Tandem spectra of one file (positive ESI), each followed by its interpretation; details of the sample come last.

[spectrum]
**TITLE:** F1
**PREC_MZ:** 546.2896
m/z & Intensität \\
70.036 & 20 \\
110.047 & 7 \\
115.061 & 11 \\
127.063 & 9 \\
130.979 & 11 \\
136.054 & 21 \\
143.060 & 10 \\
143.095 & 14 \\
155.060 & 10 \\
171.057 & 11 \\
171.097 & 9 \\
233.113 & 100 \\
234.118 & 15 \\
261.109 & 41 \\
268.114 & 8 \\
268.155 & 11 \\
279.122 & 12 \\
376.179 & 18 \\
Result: Unknown. Retention time: 2.7 min.

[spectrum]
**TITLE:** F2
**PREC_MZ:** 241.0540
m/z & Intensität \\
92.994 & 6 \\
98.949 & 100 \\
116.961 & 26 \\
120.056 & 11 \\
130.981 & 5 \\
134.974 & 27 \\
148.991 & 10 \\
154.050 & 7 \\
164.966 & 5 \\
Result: Likely inorganic or metal-containing ion. Retention time: 3.0 min.

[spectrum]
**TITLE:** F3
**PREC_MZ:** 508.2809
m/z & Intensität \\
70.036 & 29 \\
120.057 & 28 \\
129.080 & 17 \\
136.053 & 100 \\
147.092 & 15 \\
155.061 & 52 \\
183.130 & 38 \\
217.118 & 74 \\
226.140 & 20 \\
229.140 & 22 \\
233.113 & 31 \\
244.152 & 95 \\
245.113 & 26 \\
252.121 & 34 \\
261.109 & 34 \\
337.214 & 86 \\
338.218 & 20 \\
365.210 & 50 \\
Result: Not annotated. Retention time: 3.0 min.

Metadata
Study organism: Skin microbe isolates
MS platform: impact HD
Medium: TSB
Material: culture extract of skin isolate
Extract: SPE HLB, 100% MeOH elution
Setting: human skin isolate
Project: Human Skin Microbiome Isolates
